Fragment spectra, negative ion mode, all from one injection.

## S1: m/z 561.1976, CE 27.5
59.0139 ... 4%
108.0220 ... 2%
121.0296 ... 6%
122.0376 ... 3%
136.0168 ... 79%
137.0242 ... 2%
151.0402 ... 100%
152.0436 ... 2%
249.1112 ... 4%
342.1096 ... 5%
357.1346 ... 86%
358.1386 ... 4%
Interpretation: C28H33O12-; most likely C28H34O12 as [M-H]-. No structure assigned. Likely class: Lignan glycosides. (p = 1.00).
Chance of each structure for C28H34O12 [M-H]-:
  COc1cc(C2OCC3C(c4ccc(OC5OC(COC(C)=O)C(O)C(O)C5O)c(OC)c4)OCC23)ccc1O (in silico): 7%
  COc1cc(C2OCC3C(c4ccc(OC5OC(CO)C(O)C(O)C5OC(C)=O)c(OC)c4)OCC23)ccc1O (in silico): 3%
  something else: 90%
Annotated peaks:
  357.1346: C20H21O6-
  151.0402: C8H7O3-
  136.0168: C7H4O3-•
  121.0296: C7H5O2-

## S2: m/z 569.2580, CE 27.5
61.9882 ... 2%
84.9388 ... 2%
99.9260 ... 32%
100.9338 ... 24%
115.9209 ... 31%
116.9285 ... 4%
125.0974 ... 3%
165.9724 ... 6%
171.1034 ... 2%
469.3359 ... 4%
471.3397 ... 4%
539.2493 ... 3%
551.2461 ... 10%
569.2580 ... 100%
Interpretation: Mass differences fit CH2O to 539.2493. Fragments with one fitting formula: 171.1034 C9H15O3-, 125.0974 C8H13O-.

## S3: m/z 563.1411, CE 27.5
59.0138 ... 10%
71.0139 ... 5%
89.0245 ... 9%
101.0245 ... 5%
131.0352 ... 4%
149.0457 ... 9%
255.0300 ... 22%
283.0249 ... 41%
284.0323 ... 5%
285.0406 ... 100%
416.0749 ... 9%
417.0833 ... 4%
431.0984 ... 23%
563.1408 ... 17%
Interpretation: Tentatively CC1OC(Oc2c(-c3ccc(O)cc3)oc3cc(OC4OCC(O)C(O)C4O)cc(O)c3c2=O)C(O)C(O)C1O or a related isomer (C26H28O14, [M-H]-). Likely class: Flavonoids. (p = 0.52).
Chance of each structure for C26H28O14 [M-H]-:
  Kaenpferol 3-xyloside 7-rhamnoside, CC1OC(Oc2cc(O)c3c(=O)c(OC4OCC(O)C(O)C4O)c(-c4ccc(O)cc4)oc3c2)C(O)C(O)C1O: 20%
  Kaempferol 3-arabinofuranoside-7-rhamnoside, CC1OC(Oc2cc(O)c3c(=O)c(OC4OC(CO)C(O)C4O)c(-c4ccc(O)cc4)oc3c2)C(O)C(O)C1O: 17%
  kaempferol 3-O-apiofuranosyl-7-O-rhamnopyranoside, CC1OC(Oc2cc(O)c3c(=O)c(OC4OCC(O)(CO)C4O)c(-c4ccc(O)cc4)oc3c2)C(O)C(O)C1O: 7%
  CC1OC(Oc2c(-c3ccc(O)cc3)oc3cc(OC4OCC(O)C(O)C4O)cc(O)c3c2=O)C(O)C(O)C1O: 6%
  CC(O)C1OC(Oc2cc(O)c3c(=O)c(OC4OC(CO)C(O)C4O)c(-c4ccc(O)cc4)oc3c2)C(O)C1O: 3%
  something else: 47%
Annotated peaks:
  563.1408: precursor
  431.0984: C21H19O10-
  285.0406: C15H9O6-
  149.0457: C5H9O5-
  101.0245: C4H5O3-
  89.0245: C3H5O3-
  71.0139: C3H3O2-
  59.0138: C2H3O2-

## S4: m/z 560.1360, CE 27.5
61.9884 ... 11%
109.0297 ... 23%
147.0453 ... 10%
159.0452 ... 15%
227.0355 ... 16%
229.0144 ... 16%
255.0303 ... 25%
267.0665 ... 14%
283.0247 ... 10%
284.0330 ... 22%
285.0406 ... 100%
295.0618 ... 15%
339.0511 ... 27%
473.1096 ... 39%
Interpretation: Fragments with one fitting formula: 109.0297 C6H5O2-. Tentative formulas, best first: C21H26N3O15- 0.11.

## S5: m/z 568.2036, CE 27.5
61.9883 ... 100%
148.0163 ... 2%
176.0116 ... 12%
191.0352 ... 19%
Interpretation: Tentative formulas, best first: C26H34NO13- 0.85.

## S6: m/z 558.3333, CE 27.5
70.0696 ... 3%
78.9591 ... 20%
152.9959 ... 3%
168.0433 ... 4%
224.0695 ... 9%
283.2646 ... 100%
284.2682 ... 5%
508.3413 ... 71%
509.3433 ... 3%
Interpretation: Likely the lipid LPC 18:0 (C26H54NO7P, [M+Cl]-). (p = 0.85).
Annotated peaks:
  283.2646: C18H35O2-

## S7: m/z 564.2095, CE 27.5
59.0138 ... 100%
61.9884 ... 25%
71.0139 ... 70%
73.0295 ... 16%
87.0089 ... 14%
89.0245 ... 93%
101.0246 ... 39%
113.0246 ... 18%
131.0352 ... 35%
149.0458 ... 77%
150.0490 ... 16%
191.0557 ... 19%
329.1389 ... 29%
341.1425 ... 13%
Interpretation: Tentative composition C27H34NO12-. (p = 0.83).
Annotated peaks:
  329.1389: C19H21O5-
  191.0557: C7H11O6-
  149.0458: C5H9O5-
  131.0352: C5H7O4-
  113.0246: C5H5O3-
  101.0246: C4H5O3-
  89.0245: C3H5O3-
  87.0089: C3H3O3-
  73.0295: C3H5O2-
  71.0139: C3H3O2-
  59.0138: C2H3O2-

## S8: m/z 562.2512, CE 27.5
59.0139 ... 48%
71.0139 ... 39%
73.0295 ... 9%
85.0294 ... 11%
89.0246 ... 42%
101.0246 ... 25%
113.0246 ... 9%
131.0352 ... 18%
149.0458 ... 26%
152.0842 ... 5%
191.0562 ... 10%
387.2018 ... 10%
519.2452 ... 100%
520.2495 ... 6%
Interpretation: Mass differences fit HNCO to 519.2452. Tentative formulas, best first: C25H40NO13- 0.85. Under C25H40NO13-: fragment formulas: 519.2452 C24H39O12-, 387.2018 C19H31O8-, 191.0562 C7H11O6-, 149.0458 C5H9O5-, 131.0352 C5H7O4-, 113.0246 C5H5O3-, 101.0246 C4H5O3-, 89.0246 C3H5O3-, 85.0294 C4H5O2-, 73.0295 C3H5O2-, 71.0139 C3H3O2-, 59.0139 C2H3O2-.

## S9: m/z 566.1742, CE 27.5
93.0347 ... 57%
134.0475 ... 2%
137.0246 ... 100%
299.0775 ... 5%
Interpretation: Fragments with one fitting formula: 93.0347 C6H5O-. Commonly read as 93.0347 (phenolate), though other structures fit.

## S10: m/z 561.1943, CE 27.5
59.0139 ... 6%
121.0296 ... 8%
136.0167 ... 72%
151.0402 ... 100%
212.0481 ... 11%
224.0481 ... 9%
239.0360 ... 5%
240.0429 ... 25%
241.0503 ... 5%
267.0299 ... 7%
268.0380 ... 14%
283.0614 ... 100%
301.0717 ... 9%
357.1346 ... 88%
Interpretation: C28H33O12-; most likely C28H34O12 as [M-H]-. No structure assigned. Likely class: Lignan glycosides. (p = 0.92).
Chance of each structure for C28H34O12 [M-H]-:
  COc1cc(C2OCC3C(c4ccc(OC5OC(COC(C)=O)C(O)C(O)C5O)c(OC)c4)OCC23)ccc1O (in silico): 7%
  COc1cc(C2OCC3C(c4ccc(OC5OC(CO)C(O)C(O)C5OC(C)=O)c(OC)c4)OCC23)ccc1O (in silico): 3%
  something else: 90%
Annotated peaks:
  357.1346: C20H21O6-
  301.0717: C16H13O6-
  283.0614: C16H11O5-
  268.0380: C15H8O5-•
  241.0503: C14H9O4-
  240.0429: C14H8O4-•
  212.0481: C13H8O3-•
  151.0402: C8H7O3-
  136.0167: C7H4O3-•
  121.0296: C7H5O2-
  59.0139: C2H3O2-

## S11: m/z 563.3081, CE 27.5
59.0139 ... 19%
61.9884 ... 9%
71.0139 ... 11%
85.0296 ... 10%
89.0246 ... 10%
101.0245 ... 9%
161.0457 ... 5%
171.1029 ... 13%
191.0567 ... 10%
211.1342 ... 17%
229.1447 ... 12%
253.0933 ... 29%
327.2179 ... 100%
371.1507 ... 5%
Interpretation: A weak lead: MGMG 18:2;O3, C27H48O12, [M-H]-. (p = 0.53).
Annotated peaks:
  327.2179: C18H31O5-
  253.0933: C9H17O8-
  229.1447: C12H21O4-
  211.1342: C12H19O3-
  191.0567: C7H11O6-
  171.1029: C9H15O3-
  161.0457: C6H9O5-
  101.0245: C4H5O3-
  89.0246: C3H5O3-
  85.0296: C4H5O2-
  71.0139: C3H3O2-
  59.0139: C2H3O2-

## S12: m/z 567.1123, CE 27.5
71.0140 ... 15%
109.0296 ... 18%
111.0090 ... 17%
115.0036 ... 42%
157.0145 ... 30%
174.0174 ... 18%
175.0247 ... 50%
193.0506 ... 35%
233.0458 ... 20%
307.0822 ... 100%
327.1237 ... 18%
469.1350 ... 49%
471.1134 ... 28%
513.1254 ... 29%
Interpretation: Mass differences fit H3PO4 to 469.1350. Fragments with one fitting formula: 115.0036 C4H3O4-, 111.0090 C5H3O3-, 109.0296 C6H5O2-, 71.0140 C3H3O2-. Tentative formulas, best first: C22H28ClO15- 0.13.

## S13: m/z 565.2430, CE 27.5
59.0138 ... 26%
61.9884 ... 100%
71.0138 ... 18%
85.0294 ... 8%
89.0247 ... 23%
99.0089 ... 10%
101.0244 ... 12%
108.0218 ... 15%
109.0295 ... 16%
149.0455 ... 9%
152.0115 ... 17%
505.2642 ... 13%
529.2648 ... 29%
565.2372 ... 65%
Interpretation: Fragments with one fitting formula: 109.0295 C6H5O2-, 101.0244 C4H5O3-, 99.0089 C4H3O3-, 89.0247 C3H5O3-, 85.0294 C4H5O2-, 71.0138 C3H3O2-, 59.0138 C2H3O2-. Commonly read as 89.0247 (lactate), though other structures fit.

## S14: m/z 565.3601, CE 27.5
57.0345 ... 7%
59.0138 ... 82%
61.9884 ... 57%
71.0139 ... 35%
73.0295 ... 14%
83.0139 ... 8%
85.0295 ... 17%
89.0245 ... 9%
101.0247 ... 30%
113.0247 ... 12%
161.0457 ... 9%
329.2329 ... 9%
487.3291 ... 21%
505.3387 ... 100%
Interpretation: Mass differences fit C2H4O2 to 505.3387. Fragments with one fitting formula: 113.0247 C5H5O3-, 101.0247 C4H5O3-, 89.0245 C3H5O3-, 85.0295 C4H5O2-, 83.0139 C4H3O2-, 73.0295 C3H5O2-, 71.0139 C3H3O2-, 59.0138 C2H3O2-, 57.0345 C3H5O-. Tentative formulas, best first: C29H49N4O7- 0.15.

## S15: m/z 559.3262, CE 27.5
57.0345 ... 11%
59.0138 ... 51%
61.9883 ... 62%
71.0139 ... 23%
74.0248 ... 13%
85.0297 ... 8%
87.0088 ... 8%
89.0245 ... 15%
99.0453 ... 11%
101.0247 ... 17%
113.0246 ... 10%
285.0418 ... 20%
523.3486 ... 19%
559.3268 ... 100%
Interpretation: Mass differences fit HCl to 523.3486. Fragments with one fitting formula: 113.0246 C5H5O3-, 101.0247 C4H5O3-, 99.0453 C5H7O2-, 89.0245 C3H5O3-, 87.0088 C3H3O3-, 85.0297 C4H5O2-, 74.0248 C2H4NO2-, 71.0139 C3H3O2-, 59.0138 C2H3O2-, 57.0345 C3H5O-. Commonly read as 113.0246 (hexuronic acid or hexose fragment), 89.0245 (lactate), 74.0248 (glycinate), though other structures fit. Tentative formulas, best first: C24H51N2O10S- 0.14.

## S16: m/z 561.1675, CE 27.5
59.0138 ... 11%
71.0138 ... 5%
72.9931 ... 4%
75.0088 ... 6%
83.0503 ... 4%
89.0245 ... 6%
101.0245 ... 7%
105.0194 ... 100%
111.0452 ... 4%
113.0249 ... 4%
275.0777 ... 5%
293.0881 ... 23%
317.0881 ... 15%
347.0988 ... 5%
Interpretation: Tentative composition C20H33O18-. (p = 0.74).
Annotated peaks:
  347.0988: C14H19O10-
  317.0881: C13H17O9-
  293.0881: C11H17O9-
  275.0777: C11H15O8-
  113.0249: C5H5O3-
  111.0452: C6H7O2-
  105.0194: C3H5O4-
  101.0245: C4H5O3-
  89.0245: C3H5O3-
  75.0088: C2H3O3-
  71.0138: C3H3O2-
  59.0138: C2H3O2-

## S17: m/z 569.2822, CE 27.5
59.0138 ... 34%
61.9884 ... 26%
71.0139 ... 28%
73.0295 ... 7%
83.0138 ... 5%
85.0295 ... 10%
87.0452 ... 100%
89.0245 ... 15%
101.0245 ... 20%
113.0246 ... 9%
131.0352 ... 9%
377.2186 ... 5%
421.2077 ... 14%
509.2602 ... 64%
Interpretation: Tentative composition C25H45O14-. (p = 0.82).
Annotated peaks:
  509.2602: C23H41O12- (C2H4O2 lost)
  421.2077: C19H33O10-
  377.2186: C18H33O8-
  131.0352: C5H7O4-
  113.0246: C5H5O3-
  101.0245: C4H5O3-
  89.0245: C3H5O3-
  87.0452: C4H7O2-
  85.0295: C4H5O2-
  83.0138: C4H3O2-
  73.0295: C3H5O2-
  71.0139: C3H3O2-
  59.0138: C2H3O2-

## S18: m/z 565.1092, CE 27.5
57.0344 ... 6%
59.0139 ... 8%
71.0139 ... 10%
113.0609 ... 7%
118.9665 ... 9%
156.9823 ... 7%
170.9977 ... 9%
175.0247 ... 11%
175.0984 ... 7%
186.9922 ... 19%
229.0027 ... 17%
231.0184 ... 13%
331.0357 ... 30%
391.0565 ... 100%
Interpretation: Fragments with one fitting formula: 113.0609 C6H9O2-, 71.0139 C3H3O2-, 59.0139 C2H3O2-, 57.0344 C3H5O-.

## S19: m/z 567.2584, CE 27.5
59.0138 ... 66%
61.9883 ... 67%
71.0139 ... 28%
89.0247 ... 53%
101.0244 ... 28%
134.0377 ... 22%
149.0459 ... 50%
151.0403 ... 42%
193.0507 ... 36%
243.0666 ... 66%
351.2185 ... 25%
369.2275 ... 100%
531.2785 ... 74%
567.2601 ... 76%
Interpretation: Fragments with one fitting formula: 101.0244 C4H5O3-, 89.0247 C3H5O3-, 71.0139 C3H3O2-, 59.0138 C2H3O2-. Commonly read as 89.0247 (lactate), though other structures fit.

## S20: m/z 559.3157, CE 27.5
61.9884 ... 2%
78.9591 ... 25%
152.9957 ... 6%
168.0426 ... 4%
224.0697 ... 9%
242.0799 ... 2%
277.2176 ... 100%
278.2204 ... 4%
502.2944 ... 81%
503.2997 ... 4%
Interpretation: Tentative formulas, best first: C27H48N2O8P- 0.77. If right, neutral C27H49N2O8P, [M-H]-. Under C27H48N2O8P-: fragments: 502.2944 C25H45NO7P-, 277.2176 C18H29O2-, 224.0697 C7H15NO5P-, 152.9957 C3H6O5P-, 78.9591 O3P-.

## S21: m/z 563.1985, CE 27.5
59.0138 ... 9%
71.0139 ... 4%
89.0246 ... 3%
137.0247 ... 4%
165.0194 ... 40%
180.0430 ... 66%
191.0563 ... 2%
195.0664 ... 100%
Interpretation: Tentative composition C24H35O15-. Likely class: Organooxygen compounds. (p = 0.84).
Annotated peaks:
  195.0664: C10H11O4-
  180.0430: C9H8O4-•
  165.0194: C8H5O4-
  137.0247: C7H5O3-
  59.0138: C2H3O2-

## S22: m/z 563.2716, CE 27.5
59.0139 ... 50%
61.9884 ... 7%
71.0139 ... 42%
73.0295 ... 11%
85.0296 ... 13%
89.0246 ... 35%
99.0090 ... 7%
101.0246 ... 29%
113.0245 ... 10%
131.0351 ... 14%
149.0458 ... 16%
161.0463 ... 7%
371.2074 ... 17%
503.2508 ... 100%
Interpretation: Tentatively CC1=C(CCC(C)OC2OC(COC3OCC(O)C(O)C3O)C(O)C(O)C2O)C(C)(C)CC(=O)C1 or a related isomer (C24H40O11, [M+CH3COO]-). (p = 0.56).
Chance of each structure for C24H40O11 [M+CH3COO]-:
  CC1=C(CCC(C)OC2OC(COC3OCC(O)C(O)C3O)C(O)C(O)C2O)C(C)(C)CC(=O)C1: 11%
  something else: 89%
Annotated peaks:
  503.2508: C24H39O11- (C2H4O2 lost)
  371.2074: C19H31O7-
  161.0463: C6H9O5-
  149.0458: C5H9O5-
  131.0351: C5H7O4-
  113.0245: C5H5O3-
  101.0246: C4H5O3-
  99.0090: C4H3O3-
  89.0246: C3H5O3-
  85.0296: C4H5O2-
  73.0295: C3H5O2-
  71.0139: C3H3O2-
  59.0139: C2H3O2-

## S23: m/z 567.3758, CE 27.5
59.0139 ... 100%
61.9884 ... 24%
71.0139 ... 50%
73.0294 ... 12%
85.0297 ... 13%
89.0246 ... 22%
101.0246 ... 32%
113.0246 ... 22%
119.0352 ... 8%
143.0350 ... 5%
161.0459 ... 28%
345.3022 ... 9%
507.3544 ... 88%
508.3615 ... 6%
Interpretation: Tentative composition C28H55O11-. (p = 0.82).
Annotated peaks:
  507.3544: C26H51O9- (C2H4O2 lost)
  345.3022: C20H41O4-
  161.0459: C6H9O5-
  143.0350: C6H7O4-
  119.0352: C4H7O4-
  113.0246: C5H5O3-
  101.0246: C4H5O3-
  89.0246: C3H5O3-
  85.0297: C4H5O2-
  73.0294: C3H5O2-
  71.0139: C3H3O2-
  59.0139: C2H3O2-

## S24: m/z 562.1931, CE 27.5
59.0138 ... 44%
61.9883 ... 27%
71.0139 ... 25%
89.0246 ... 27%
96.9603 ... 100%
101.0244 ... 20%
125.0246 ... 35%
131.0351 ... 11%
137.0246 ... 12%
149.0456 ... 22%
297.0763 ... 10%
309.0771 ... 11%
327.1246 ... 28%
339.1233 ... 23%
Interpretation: Fragments with one fitting formula: 125.0246 C6H5O3-, 101.0244 C4H5O3-, 89.0246 C3H5O3-, 71.0139 C3H3O2-, 59.0138 C2H3O2-. Commonly read as 89.0246 (lactate), though other structures fit.

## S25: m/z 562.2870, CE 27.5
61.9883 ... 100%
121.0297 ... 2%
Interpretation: Tentative formulas, best first: C26H44NO12- 0.84.

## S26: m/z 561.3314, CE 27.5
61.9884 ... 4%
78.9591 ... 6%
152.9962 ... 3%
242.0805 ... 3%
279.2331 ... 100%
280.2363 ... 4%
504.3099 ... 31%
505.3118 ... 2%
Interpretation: Tentative composition C27H50N2O8P-. (p = 0.50).
Chance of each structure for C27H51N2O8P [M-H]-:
  CCCCCC=CCC=CCCCCCCCC(=O)OCC(COP(=O)(O)OCCN(C)C)OC(=O)NC (in silico): 13%
  something else: 87%
Annotated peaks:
  504.3099: C25H47NO7P- (C2H3NO lost)
  279.2331: C18H31O2-
  78.9591: O3P-

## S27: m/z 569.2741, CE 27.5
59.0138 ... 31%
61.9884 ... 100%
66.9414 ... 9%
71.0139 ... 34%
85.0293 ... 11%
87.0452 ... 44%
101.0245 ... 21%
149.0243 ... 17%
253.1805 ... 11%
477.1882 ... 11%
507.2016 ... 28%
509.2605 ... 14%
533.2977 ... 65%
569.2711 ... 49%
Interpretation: Mass differences fit HCl to 533.2977. Fragments with one fitting formula: 101.0245 C4H5O3-, 87.0452 C4H7O2-, 85.0293 C4H5O2-, 71.0139 C3H3O2-, 59.0138 C2H3O2-.

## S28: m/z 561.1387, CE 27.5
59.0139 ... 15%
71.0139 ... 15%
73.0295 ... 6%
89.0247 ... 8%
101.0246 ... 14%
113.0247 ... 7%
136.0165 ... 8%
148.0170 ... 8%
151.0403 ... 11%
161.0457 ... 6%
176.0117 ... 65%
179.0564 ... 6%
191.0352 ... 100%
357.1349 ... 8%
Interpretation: Tentative composition C24H30ClO13-. (p = 0.53).
Annotated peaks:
  357.1349: C20H21O6-
  191.0352: C10H7O4-
  179.0564: C6H11O6-
  161.0457: C6H9O5-
  151.0403: C8H7O3-
  113.0247: C5H5O3-
  101.0246: C4H5O3-
  89.0247: C3H5O3-
  73.0295: C3H5O2-
  71.0139: C3H3O2-
  59.0139: C2H3O2-

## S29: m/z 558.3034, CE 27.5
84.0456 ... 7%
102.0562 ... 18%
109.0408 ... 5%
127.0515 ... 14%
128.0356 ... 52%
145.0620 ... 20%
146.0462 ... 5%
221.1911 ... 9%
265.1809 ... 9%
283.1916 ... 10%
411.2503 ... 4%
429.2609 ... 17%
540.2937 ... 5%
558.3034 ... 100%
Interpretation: Mass differences fit H2O to 540.2937, C5H7NO3 to 429.2609. Tentative formulas, best first: C26H44N3O10- 0.80. If right, neutral C26H45N3O10, [M-H]-. Under C26H44N3O10-: assigned ions: 540.2937 C26H42N3O9-, 429.2609 C21H37N2O7-, 411.2503 C21H35N2O6-, 283.1916 C16H27O4-, 265.1809 C16H25O3-, 221.1911 C15H25O-, 146.0462 C5H8NO4-, 145.0620 C5H9N2O3-, 128.0356 C5H6NO3-, 127.0515 C5H7N2O2-, 109.0408 C5H5N2O-, 102.0562 C4H8NO2-, 84.0456 C4H6NO-.

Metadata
Species named by the depositors: Clematis chinensis
Instrument: Q Exactive
Title: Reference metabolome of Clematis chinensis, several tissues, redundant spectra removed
